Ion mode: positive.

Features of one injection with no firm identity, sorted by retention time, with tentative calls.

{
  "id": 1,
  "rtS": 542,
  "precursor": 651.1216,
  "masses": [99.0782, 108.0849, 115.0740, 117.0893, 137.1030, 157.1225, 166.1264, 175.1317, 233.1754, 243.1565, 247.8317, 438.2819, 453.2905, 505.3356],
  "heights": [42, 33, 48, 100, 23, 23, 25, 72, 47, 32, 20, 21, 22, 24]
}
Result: No formula scored well. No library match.

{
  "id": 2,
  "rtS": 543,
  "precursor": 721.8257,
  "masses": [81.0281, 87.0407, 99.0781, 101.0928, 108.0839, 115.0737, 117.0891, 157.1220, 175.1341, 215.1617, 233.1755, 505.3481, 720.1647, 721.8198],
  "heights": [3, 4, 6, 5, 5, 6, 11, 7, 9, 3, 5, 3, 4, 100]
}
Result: By mass alone: 157.1220 C9H17O2+. No formula scored well. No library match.

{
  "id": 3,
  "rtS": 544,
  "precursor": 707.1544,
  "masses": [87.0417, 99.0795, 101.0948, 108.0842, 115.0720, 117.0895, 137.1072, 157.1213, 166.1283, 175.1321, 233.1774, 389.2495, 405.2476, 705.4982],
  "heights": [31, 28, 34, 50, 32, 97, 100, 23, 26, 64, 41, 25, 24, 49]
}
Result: By mass alone: 157.1213 C9H17O2+, 137.1072 C8H13N2+. No formula scored well. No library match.

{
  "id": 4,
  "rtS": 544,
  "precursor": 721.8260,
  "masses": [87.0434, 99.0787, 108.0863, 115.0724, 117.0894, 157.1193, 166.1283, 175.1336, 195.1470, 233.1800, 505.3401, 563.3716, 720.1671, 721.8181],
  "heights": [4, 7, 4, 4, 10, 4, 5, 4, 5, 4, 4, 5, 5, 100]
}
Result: By mass alone: 87.0434 C4H7O2+. No formula scored well. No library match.

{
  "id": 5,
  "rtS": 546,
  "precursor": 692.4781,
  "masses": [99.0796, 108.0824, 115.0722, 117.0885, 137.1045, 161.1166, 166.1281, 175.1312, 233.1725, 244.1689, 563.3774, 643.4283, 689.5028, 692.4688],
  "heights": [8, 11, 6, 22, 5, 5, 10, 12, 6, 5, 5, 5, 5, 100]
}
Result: By mass alone: 161.1166 C8H17O3+. No formula scored well. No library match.

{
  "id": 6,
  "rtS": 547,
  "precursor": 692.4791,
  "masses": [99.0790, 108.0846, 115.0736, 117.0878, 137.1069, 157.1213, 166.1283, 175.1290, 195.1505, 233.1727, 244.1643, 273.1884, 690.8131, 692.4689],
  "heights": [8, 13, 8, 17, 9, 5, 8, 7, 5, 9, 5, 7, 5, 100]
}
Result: By mass alone: 157.1213 C9H17O2+, 137.1069 C8H13N2+. No formula scored well. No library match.

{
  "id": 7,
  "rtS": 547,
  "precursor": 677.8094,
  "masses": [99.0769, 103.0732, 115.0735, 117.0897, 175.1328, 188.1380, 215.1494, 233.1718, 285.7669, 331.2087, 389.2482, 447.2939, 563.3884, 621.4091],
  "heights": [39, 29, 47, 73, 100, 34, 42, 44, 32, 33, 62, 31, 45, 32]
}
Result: No formula scored well. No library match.

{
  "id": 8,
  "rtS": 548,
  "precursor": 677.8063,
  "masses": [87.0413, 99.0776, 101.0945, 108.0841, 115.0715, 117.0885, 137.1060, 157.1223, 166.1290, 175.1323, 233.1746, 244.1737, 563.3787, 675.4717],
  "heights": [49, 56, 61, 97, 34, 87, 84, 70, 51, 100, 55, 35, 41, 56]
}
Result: By mass alone: 137.1060 C8H13N2+. No formula scored well. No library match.

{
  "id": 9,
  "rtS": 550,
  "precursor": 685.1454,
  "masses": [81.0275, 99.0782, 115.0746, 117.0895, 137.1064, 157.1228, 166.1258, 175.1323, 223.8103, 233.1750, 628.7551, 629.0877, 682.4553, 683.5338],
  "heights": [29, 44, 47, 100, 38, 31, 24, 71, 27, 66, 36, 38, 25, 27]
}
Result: By mass alone: 137.1064 C8H13N2+, 115.0746 C6H11O2+. No formula scored well. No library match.

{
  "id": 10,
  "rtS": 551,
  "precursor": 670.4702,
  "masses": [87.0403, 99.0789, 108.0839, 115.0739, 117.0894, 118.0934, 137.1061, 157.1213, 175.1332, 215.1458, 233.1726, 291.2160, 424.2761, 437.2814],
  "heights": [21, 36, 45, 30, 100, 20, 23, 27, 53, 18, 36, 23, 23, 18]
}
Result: By mass alone: 157.1213 C9H17O2+, 137.1061 C8H13N2+. No formula scored well. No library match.

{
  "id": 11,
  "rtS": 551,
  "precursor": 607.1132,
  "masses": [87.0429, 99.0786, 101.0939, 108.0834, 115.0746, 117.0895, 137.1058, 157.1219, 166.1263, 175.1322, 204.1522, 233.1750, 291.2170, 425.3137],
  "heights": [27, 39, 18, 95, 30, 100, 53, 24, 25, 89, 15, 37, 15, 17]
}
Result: By mass alone: 157.1219 C9H17O2+, 137.1058 C8H13N2+, 115.0746 C6H11O2+, 87.0429 C4H7O2+. No formula scored well. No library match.

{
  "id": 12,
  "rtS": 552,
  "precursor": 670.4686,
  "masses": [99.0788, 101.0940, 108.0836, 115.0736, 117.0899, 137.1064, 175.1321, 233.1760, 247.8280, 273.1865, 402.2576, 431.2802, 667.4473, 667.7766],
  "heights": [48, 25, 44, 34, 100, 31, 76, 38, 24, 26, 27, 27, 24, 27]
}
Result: By mass alone: 137.1064 C8H13N2+. No formula scored well. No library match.

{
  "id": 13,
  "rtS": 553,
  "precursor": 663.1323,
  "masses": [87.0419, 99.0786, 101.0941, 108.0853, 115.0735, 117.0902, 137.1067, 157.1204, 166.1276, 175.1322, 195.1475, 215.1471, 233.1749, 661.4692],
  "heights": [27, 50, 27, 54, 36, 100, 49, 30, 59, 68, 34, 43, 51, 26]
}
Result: By mass alone: 137.1067 C8H13N2+, 117.0902 C6H13O2+. No formula scored well. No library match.

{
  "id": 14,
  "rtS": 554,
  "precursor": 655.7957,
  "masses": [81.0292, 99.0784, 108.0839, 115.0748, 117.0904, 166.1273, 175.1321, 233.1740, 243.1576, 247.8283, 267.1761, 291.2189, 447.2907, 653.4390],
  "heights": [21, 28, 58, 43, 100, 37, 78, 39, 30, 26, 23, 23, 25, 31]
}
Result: By mass alone: 117.0904 C6H13O2+, 115.0748 C6H11O2+. No formula scored well. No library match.

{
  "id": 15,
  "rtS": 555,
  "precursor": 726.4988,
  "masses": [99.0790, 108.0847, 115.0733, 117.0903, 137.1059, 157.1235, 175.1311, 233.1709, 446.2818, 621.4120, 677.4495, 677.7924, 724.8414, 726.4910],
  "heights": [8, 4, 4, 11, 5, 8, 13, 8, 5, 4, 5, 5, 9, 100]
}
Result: By mass alone: 137.1059 C8H13N2+, 117.0903 C6H13O2+. No formula scored well. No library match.

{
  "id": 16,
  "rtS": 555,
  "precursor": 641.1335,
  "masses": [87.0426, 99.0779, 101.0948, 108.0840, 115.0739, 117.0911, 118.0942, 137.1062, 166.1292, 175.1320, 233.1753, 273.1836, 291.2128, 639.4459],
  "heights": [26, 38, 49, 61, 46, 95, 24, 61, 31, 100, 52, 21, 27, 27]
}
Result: By mass alone: 137.1062 C8H13N2+, 117.0911 C6H13O2+. No formula scored well. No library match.

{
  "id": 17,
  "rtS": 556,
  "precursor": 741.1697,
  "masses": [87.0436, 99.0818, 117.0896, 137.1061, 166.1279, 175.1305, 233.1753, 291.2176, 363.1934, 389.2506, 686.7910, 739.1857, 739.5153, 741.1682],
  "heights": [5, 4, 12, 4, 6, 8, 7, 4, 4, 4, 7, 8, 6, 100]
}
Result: By mass alone: 137.1061 C8H13N2+, 87.0436 C4H7O2+. No formula scored well. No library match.

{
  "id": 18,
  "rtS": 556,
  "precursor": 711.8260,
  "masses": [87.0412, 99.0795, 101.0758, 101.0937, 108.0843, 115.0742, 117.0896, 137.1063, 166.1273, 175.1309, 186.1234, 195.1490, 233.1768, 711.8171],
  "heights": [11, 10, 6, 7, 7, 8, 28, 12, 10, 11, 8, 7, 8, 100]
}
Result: By mass alone: 137.1063 C8H13N2+. No formula scored well. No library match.

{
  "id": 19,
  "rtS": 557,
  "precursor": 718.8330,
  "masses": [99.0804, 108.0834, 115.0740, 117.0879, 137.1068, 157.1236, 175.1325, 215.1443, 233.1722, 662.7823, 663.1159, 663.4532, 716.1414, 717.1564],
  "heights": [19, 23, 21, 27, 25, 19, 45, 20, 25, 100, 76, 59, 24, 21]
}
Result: By mass alone: 137.1068 C8H13N2+, 99.0804 C6H11O+. No formula scored well. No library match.

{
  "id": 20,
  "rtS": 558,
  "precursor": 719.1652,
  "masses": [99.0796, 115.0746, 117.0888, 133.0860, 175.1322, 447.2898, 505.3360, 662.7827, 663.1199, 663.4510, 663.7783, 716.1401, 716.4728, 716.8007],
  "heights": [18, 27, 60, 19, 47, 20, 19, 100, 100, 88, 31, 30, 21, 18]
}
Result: By mass alone: 115.0746 C6H11O2+. No formula scored well. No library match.

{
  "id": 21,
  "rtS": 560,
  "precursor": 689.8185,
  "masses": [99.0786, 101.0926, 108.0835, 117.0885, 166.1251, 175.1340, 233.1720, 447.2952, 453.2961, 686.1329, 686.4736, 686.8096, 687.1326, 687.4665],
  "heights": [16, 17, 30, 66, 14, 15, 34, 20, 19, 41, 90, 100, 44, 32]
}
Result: No formula scored well. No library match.

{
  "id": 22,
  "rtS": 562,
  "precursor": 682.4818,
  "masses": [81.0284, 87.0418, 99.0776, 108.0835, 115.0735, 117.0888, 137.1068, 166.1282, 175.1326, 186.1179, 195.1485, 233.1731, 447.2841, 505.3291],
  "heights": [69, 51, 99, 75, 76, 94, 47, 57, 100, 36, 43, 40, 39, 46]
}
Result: By mass alone: 137.1068 C8H13N2+. No formula scored well. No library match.

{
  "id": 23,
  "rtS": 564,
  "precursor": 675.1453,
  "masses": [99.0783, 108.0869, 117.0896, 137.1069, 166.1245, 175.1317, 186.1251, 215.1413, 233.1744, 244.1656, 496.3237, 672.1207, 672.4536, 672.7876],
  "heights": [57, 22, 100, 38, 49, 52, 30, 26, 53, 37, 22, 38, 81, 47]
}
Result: Tentative composition C36H28NaO12+. This scan alone may not settle the call. Much of the strong signal is not assigned to this ion.

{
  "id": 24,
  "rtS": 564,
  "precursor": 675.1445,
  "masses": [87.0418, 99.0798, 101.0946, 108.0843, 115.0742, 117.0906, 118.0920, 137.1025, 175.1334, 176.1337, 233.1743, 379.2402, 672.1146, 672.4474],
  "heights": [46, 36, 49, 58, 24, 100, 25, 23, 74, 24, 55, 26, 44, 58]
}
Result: Tentative composition C36H28NaO12+. This scan alone may not settle the call. Much of the strong signal is not assigned to this ion.

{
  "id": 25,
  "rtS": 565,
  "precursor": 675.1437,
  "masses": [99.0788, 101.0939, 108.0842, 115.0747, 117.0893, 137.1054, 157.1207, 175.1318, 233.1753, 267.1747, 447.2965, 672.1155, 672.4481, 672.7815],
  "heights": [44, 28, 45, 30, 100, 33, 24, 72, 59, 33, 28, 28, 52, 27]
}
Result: Tentative composition C36H28NaO12+. This scan alone may not settle the call. Much of the strong signal is not assigned to this ion.

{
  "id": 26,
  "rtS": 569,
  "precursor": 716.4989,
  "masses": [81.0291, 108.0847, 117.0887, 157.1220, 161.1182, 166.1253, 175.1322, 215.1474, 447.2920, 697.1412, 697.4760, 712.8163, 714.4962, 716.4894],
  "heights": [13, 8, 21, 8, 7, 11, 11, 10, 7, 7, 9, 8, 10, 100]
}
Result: By mass alone: 157.1220 C9H17O2+. No formula scored well. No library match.

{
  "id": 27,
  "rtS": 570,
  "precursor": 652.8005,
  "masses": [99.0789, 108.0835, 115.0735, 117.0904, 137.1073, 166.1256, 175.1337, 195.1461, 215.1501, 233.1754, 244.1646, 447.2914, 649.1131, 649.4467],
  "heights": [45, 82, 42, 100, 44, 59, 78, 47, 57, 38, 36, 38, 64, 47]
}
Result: By mass alone: 137.1073 C8H13N2+, 117.0904 C6H13O2+. No formula scored well. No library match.

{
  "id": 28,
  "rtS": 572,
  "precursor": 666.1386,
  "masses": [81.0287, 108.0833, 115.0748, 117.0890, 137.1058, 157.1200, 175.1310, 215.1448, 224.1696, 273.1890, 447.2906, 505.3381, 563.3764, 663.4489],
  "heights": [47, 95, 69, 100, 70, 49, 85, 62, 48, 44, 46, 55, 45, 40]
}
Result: By mass alone: 137.1058 C8H13N2+, 115.0748 C6H11O2+. No formula scored well. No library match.

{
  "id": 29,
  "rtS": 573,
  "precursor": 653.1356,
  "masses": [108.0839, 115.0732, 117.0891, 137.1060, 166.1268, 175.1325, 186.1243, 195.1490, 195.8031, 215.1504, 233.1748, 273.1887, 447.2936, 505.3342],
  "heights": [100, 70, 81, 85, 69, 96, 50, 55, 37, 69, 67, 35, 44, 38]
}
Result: By mass alone: 137.1060 C8H13N2+. No formula scored well. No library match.
